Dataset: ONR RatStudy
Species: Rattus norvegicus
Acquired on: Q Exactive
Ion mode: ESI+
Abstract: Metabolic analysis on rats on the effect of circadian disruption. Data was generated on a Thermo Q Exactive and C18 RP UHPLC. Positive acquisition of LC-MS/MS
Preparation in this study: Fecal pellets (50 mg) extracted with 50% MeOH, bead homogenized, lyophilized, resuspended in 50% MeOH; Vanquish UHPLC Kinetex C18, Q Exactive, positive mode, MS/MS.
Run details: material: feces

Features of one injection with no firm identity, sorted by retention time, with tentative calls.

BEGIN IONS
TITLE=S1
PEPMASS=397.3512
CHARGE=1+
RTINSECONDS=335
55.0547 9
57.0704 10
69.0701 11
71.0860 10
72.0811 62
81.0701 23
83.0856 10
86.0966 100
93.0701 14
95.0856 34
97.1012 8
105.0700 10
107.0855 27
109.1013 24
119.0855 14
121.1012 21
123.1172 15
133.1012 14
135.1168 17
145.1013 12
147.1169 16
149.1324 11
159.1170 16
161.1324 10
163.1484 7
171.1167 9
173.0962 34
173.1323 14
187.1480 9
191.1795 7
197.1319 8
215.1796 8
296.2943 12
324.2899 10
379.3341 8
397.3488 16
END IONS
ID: By mass alone: 173.1323 C13H17+, 171.1167 C13H15+, 163.1484 C12H19+, 161.1324 C12H17+, 159.1170 C12H15+, 149.1324 C11H17+, 147.1169 C11H15+, 145.1013 C11H13+, 135.1168 C10H15+, 133.1012 C10H13+, 123.1172 C9H15+, 121.1012 C9H13+, 119.0855 C9H11+, 109.1013 C8H13+, 107.0855 C8H11+, 105.0700 C8H9+, 97.1012 C7H13+, 95.0856 C7H11+, 93.0701 C7H9+, 86.0966 C5H12N+, 83.0856 C6H11+, 81.0701 C6H9+, 72.0811 C4H10N+, 71.0860 C5H11+, 69.0701 C5H9+, 57.0704 C4H9+, 55.0547 C4H7+. No formula scored well. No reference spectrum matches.

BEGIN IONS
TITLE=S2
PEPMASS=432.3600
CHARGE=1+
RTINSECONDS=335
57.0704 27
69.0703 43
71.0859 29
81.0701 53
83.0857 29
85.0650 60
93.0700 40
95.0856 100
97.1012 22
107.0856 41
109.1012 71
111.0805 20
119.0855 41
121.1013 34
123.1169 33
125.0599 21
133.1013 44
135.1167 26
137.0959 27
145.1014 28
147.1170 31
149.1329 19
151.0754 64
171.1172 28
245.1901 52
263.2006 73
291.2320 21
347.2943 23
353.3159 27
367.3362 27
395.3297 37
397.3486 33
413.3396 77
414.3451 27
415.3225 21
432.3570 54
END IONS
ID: By mass alone: 171.1172 C13H15+, 149.1329 C11H17+, 147.1170 C11H15+, 145.1014 C11H13+, 135.1167 C10H15+, 133.1013 C10H13+, 123.1169 C9H15+, 121.1013 C9H13+, 119.0855 C9H11+, 109.1012 C8H13+, 107.0856 C8H11+, 97.1012 C7H13+, 95.0856 C7H11+, 93.0700 C7H9+, 83.0857 C6H11+, 81.0701 C6H9+, 71.0859 C5H11+, 69.0703 C5H9+, 57.0704 C4H9+. No formula scored well. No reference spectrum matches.

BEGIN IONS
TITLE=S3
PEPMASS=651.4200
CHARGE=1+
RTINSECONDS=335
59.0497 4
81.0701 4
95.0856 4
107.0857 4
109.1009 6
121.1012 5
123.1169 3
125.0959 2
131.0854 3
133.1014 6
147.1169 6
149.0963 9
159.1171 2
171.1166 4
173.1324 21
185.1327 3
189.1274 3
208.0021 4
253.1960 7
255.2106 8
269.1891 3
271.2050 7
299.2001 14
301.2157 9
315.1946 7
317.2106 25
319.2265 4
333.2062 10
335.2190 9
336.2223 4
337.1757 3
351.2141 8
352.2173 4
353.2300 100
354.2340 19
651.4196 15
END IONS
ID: By mass alone: 173.1324 C13H17+, 147.1169 C11H15+, 133.1014 C10H13+, 121.1012 C9H13+, 109.1009 C8H13+. No formula scored well. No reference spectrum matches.

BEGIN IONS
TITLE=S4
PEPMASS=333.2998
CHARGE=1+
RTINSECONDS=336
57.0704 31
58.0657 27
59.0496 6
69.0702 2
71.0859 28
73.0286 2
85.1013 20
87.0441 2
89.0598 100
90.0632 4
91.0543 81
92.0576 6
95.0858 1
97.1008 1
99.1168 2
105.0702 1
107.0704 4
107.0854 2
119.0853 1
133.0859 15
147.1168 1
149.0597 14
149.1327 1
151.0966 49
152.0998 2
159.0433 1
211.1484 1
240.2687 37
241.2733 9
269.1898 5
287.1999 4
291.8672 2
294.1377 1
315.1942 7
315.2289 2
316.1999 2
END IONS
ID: Tentatively 2-[2-(2-tridecoxyethoxy)ethoxy]ethanol, CCCCCCCCCCCCCOCCOCCOCCO or a related isomer (C19H40O4, [M+H]+). Estimated probability 0.55.
Candidates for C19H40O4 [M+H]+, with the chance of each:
- 2-[2-(2-tridecoxyethoxy)ethoxy]ethanol, CCCCCCCCCCCCCOCCOCCOCCO, p=0.55
- 2-[2-[2-(11-methyldodecoxy)ethoxy]ethoxy]ethanol, CC(C)CCCCCCCCCCOCCOCCOCCO, p=0.06
- other, p=0.39
Peaks:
- 57.0704 C4H9+
- 59.0496 C3H7O+
- 71.0859 C5H11+
- 85.1013 C6H13+
- 91.0543 C7H7+
- 107.0704 C4H11O3+
- 151.0966 C6H15O4+

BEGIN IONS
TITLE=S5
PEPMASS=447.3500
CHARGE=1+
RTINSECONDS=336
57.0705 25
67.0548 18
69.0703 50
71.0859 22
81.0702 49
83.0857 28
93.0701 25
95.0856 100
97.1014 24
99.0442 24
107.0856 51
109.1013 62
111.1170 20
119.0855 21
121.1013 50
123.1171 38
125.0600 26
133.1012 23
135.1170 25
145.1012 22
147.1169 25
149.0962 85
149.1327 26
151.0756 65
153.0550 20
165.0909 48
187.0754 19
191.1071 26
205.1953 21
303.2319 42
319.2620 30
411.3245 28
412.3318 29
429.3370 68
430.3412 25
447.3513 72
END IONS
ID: By mass alone: 153.0550 C8H9O3+, 149.1327 C11H17+, 147.1169 C11H15+, 145.1012 C11H13+, 135.1170 C10H15+, 133.1012 C10H13+, 123.1171 C9H15+, 121.1013 C9H13+, 119.0855 C9H11+, 111.1170 C8H15+, 109.1013 C8H13+, 107.0856 C8H11+, 97.1014 C7H13+, 95.0856 C7H11+, 93.0701 C7H9+, 83.0857 C6H11+, 81.0702 C6H9+, 71.0859 C5H11+, 69.0703 C5H9+, 67.0548 C5H7+, 57.0705 C4H9+. No formula scored well. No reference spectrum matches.

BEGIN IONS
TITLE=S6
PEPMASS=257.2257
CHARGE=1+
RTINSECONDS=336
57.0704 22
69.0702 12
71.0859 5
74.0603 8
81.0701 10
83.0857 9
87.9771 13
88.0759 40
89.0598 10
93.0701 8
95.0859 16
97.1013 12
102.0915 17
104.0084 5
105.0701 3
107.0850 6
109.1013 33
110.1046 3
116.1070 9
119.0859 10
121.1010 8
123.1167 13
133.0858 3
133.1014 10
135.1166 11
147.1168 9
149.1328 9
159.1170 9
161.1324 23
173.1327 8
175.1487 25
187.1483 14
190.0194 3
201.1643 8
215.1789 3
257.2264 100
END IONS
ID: Ion formula probably C19H29+. A better scan would help confirm this. Estimated probability 0.69.
Peaks:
- 57.0704 C4H9+
- 69.0702 C5H9+
- 71.0859 C5H11+
- 81.0701 C6H9+
- 83.0857 C6H11+
- 93.0701 C7H9+
- 95.0859 C7H11+
- 97.1013 C7H13+
- 105.0701 C8H9+
- 107.0850 C8H11+
- 109.1013 C8H13+
- 119.0859 C9H11+
- 121.1010 C9H13+
- 123.1167 C9H15+
- 133.1014 C10H13+
- 135.1166 C10H15+
- 147.1168 C11H15+
- 149.1328 C11H17+
- 159.1170 C12H15+ (C7H14 lost)
- 161.1324 C12H17+ (C7H12 lost)
- 173.1327 C13H17+ (C6H12 lost)
- 175.1487 C13H19+ (C6H10 lost)
- 187.1483 C14H19+ (C5H10 lost)
- 201.1643 C15H21+ (C4H8 lost)
- 215.1789 C16H23+ (C3H6 lost)
- 257.2264 C19H29+ precursor

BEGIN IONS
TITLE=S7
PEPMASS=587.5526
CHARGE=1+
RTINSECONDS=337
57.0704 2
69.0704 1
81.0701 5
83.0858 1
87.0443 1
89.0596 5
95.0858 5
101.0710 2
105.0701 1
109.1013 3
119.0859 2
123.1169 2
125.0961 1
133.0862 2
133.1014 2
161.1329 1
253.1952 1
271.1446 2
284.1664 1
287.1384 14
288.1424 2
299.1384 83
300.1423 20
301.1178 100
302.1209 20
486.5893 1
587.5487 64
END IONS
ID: By mass alone: 95.0858 C7H11+, 89.0596 C4H9O2+. No formula scored well. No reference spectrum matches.

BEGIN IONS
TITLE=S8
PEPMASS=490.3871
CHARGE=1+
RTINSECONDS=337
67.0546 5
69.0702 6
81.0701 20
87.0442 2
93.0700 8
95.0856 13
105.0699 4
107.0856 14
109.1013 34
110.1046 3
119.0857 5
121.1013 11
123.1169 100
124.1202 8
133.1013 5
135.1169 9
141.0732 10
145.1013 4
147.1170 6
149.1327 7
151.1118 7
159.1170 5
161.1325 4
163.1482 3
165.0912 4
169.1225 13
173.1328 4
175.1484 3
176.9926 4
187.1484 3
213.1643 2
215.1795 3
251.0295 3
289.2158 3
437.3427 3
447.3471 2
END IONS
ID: C30H52NO4+; most likely C30H48O4 as [M+NH4]+. No structure assigned. Likely class: Prenol lipids. Estimated probability 0.81.
Peaks:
- 67.0546 C5H7+
- 69.0702 C5H9+
- 81.0701 C6H9+
- 93.0700 C7H9+
- 95.0856 C7H11+
- 107.0856 C8H11+
- 109.1013 C8H13+
- 119.0857 C9H11+
- 121.1013 C9H13+
- 123.1169 C9H15+
- 133.1013 C10H13+
- 135.1169 C10H15+
- 147.1170 C11H15+
- 149.1327 C11H17+
- 151.1118 C10H15O+
- 159.1170 C12H15+
- 165.0912 C10H13O2+
- 169.1225 C10H17O2+
- 173.1328 C13H17+
